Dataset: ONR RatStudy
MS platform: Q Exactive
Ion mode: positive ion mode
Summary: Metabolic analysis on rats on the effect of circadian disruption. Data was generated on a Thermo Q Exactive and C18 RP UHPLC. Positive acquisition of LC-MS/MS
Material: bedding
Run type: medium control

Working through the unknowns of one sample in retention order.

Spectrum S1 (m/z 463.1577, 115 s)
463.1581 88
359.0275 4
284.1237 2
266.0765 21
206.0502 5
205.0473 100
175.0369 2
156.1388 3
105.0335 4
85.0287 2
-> C21H28NaO10+; most likely C21H28O10 as [M+Na]+. No structure assigned. Estimated probability 0.90.
Structure candidates for C21H28O10 [M+Na]+, most likely first: 0.39 COc1cc(C(O)C(CO)Oc2c(OC)cc(C(O)C(O)CO)cc2OC)ccc1O | 0.61 something else
Fragment ions: 463.1581 = precursor | 266.0765 = C11H15NaO6+• | 205.0473 = C9H10NaO4+

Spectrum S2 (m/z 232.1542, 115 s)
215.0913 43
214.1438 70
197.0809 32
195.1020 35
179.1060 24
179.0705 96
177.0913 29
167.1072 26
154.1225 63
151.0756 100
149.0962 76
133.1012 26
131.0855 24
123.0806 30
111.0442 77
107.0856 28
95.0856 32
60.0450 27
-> Best ion formula, uncertain: C11H22NO4+. Estimated probability 0.84.
Fragment ions: 214.1438 = C11H20NO3+ (H2O lost) | 179.1060 = C11H15O2+ (2 H2O + NH3 lost) | 167.1072 = C10H15O2+ (CH7NO2 lost) | 154.1225 = C9H16NO+ (C2H6O3 lost) | 151.0756 = C9H11O2+ (C2H11NO2 lost) | 149.0962 = C10H13O+ (CH9NO3 lost) | 133.1012 = C10H13+ (CH9NO4 lost) | 131.0855 = C10H11+ | 123.0806 = C8H11O+ | 111.0442 = C6H7O2+ | 107.0856 = C8H11+ | 95.0856 = C7H11+

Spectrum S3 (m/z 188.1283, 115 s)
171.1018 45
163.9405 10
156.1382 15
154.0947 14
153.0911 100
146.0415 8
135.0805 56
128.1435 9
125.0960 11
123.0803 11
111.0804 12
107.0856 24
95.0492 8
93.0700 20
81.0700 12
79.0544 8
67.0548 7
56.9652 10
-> C9H18NO3+; most likely C9H14O3 as [M+NH4]+. No structure assigned. Estimated probability 0.85.
Fragment ions: 171.1018 = C9H15O3+ (NH3 lost) | 153.0911 = C9H13O2+ (H2O + NH3 lost) | 135.0805 = C9H11O+ (2 H2O + NH3 lost) | 125.0960 = C8H13O+ (CH5NO2 lost) | 123.0803 = C8H11O+ (CH7NO2 lost) | 111.0804 = C7H11O+ (C2H7NO2 lost) | 107.0856 = C8H11+ (CH7NO3 lost) | 95.0492 = C6H7O+ (C3H11NO2 lost) | 93.0700 = C7H9+ (C2H9NO3 lost) | 81.0700 = C6H9+ | 79.0544 = C6H7+ | 67.0548 = C5H7+

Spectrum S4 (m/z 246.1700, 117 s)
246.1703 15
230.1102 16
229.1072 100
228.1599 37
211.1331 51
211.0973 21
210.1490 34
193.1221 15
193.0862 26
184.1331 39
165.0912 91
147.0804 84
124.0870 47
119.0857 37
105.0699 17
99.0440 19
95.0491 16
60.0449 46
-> Best ion formula, uncertain: C12H24NO4+. Estimated probability 0.76.
Fragment ions: 246.1703 = precursor | 228.1599 = C12H22NO3+ (H2O lost) | 211.1331 = C12H19O3+ (H2O + NH3 lost) | 210.1490 = C12H20NO2+ (2 H2O lost) | 193.1221 = C12H17O2+ (2 H2O + NH3 lost) | 184.1331 = C10H18NO2+ (C2H6O2 lost) | 165.0912 = C10H13O2+ (C2H11NO2 lost) | 147.0804 = C10H11O+ (C2H13NO3 lost) | 119.0857 = C9H11+ | 105.0699 = C8H9+ | 99.0440 = C5H7O2+ | 95.0491 = C6H7O+ | 60.0449 = C2H6NO+

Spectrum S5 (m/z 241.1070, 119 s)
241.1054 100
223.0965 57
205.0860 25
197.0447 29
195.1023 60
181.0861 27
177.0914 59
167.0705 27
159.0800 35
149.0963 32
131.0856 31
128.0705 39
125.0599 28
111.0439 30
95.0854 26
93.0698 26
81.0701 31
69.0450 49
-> C12H17O5+; most likely C12H16O5 as [M+H]+. No structure assigned. Estimated probability 0.87.
Structure candidates for C12H16O5 [M+H]+, most likely first: 0.07 2-carboxyethyl-5-furanpentanoic acid, O=C(O)CCCCc1ccc(CCC(=O)O)o1 | 0.04 CMPF, CCCc1oc(CCC(=O)O)c(C(=O)O)c1C | 0.89 something else
Fragment ions: 241.1054 = precursor | 223.0965 = C12H15O4+ (H2O lost) | 205.0860 = C12H13O3+ (2 H2O lost) | 197.0447 = C9H9O5+ (C3H8 lost) | 195.1023 = C11H15O3+ (CH2O2 lost) | 181.0861 = C10H13O3+ (C2H4O2 lost) | 177.0914 = C11H13O2+ (CH2O2 + H2O lost) | 167.0705 = C9H11O3+ (C3H6O2 lost) | 159.0800 = C11H11O+ (CH6O4 lost) | 149.0963 = C10H13O+ (C2H4O4 lost) | 131.0856 = C10H11+ | 125.0599 = C7H9O2+ | 111.0439 = C6H7O2+ | 95.0854 = C7H11+ | 93.0698 = C7H9+ | 81.0701 = C6H9+

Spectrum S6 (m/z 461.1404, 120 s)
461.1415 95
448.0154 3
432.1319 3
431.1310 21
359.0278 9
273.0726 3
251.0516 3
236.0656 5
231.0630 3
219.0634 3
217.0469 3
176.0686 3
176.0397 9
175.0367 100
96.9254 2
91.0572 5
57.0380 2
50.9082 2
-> C21H26NaO10+; most likely C21H26O10 as [M+Na]+. No structure assigned. A better scan would help confirm this. Estimated probability 0.79.
Structure candidates for C21H26O10 [M+Na]+, most likely first: 0.19 COc1cc(C(=O)C(CO)Oc2c(OC)cc(C(O)C(O)CO)cc2OC)ccc1O (in silico) | 0.81 something else
Fragment ions: 461.1415 = precursor | 431.1310 = C20H24NaO9+ (CH2O lost) | 175.0367 = C8H8NaO3+

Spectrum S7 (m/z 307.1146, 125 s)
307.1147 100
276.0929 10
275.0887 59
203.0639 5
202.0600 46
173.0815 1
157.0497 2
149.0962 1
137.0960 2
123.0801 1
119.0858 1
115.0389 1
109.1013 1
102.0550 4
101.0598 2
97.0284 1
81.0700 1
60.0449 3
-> C14H20NaO6+; most likely C14H20O6 as [M+Na]+. No structure assigned. Estimated probability 0.80.
Fragment ions: 307.1147 = precursor | 275.0887 = C13H16NaO5+ (CH4O lost) | 202.0600 = C10H11NaO3+• | 157.0497 = C7H9O4+

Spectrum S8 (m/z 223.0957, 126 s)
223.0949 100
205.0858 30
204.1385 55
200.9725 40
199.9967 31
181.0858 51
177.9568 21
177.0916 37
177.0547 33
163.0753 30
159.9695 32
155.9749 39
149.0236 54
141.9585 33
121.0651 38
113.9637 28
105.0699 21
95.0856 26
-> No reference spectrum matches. No confident formula. Precursor loses C2H2O to 181.0858, CH2O2 to 177.0916, C2H6O to 177.0547, C2H4O2 to 163.0753. Fragments with one fitting formula: 105.0699 C8H9+, 95.0856 C7H11+.

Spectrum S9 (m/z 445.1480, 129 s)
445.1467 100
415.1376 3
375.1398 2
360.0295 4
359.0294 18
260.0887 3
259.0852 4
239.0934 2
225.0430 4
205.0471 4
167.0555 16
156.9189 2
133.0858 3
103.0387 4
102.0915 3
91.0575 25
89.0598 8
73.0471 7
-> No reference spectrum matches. No confident formula. Precursor loses CH2O to 415.1376. Fragments with one fitting formula: 103.0387 C4H7O3+, 89.0598 C4H9O2+.

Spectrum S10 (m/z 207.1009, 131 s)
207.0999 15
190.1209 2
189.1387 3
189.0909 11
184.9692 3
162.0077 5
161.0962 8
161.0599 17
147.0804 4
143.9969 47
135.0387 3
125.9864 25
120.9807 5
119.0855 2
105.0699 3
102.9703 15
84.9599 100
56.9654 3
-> Probably not a sample metabolite as such: calcium adduct ion, CaC6H19N2O3+. A better scan would help confirm this. Estimated probability 0.68.

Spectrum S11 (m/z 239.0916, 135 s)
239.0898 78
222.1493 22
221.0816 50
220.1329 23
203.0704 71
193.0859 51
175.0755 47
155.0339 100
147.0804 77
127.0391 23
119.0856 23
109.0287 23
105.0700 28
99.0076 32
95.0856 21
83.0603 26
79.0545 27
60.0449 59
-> C12H15O5+; most likely C12H14O5 as [M+H]+. No structure assigned. Estimated probability 0.84.
Fragment ions: 239.0898 = precursor | 221.0816 = C12H13O4+ (H2O lost) | 203.0704 = C12H11O3+ (2 H2O lost) | 193.0859 = C11H13O3+ (CH2O2 lost) | 175.0755 = C11H11O2+ (CH2O2 + H2O lost) | 155.0339 = C7H7O4+ (C5H8O lost) | 147.0804 = C10H11O+ (C2H4O4 lost) | 127.0391 = C6H7O3+ | 119.0856 = C9H11+ | 109.0287 = C6H5O2+ | 105.0700 = C8H9+ | 99.0076 = C4H3O3+ | 95.0856 = C7H11+ | 79.0545 = C6H7+

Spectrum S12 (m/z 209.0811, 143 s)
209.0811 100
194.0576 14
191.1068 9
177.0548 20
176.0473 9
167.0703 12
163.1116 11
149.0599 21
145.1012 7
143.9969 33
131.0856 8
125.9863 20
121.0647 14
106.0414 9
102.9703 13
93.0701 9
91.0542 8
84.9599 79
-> The ion is C11H13O4+.

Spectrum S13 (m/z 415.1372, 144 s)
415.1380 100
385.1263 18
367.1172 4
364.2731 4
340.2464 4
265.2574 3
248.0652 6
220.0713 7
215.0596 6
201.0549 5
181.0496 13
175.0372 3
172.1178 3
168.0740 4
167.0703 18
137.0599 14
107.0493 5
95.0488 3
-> C20H24NaO8+; most likely C20H24O8 as [M+Na]+. No structure assigned. A better scan would help confirm this. Estimated probability 0.77.
Fragment ions: 415.1380 = precursor | 385.1263 = C19H22NaO7+ (CH2O lost) | 367.1172 = C19H20NaO6+ (CH4O2 lost) | 248.0652 = C11H13NaO5+• | 220.0713 = C10H13NaO4+• | 201.0549 = C12H9O3+ | 181.0496 = C9H9O4+ | 175.0372 = C8H8NaO3+ | 167.0703 = C9H11O3+ | 137.0599 = C8H9O2+ | 107.0493 = C7H7O+ | 95.0488 = C6H7O+

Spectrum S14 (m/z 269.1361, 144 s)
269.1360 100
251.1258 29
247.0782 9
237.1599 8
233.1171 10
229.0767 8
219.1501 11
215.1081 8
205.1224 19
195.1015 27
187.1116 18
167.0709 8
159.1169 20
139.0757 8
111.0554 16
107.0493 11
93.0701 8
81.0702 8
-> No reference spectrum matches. No confident formula. Precursor loses H2O to 251.1258. Fragments with one fitting formula: 159.1169 C12H15+, 111.0554 C5H7N2O+, 93.0701 C7H9+, 81.0702 C6H9+.

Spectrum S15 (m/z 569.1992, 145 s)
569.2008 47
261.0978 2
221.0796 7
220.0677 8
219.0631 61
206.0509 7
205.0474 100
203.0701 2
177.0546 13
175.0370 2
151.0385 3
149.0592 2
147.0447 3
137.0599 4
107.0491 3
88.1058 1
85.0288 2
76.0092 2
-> Best ion formula, uncertain: C28H34NaO11+. Estimated probability 0.83.
Fragment ions: 569.2008 = precursor | 219.0631 = C10H12NaO4+ | 205.0474 = C9H10NaO4+ | 177.0546 = C10H9O3+ | 137.0599 = C8H9O2+
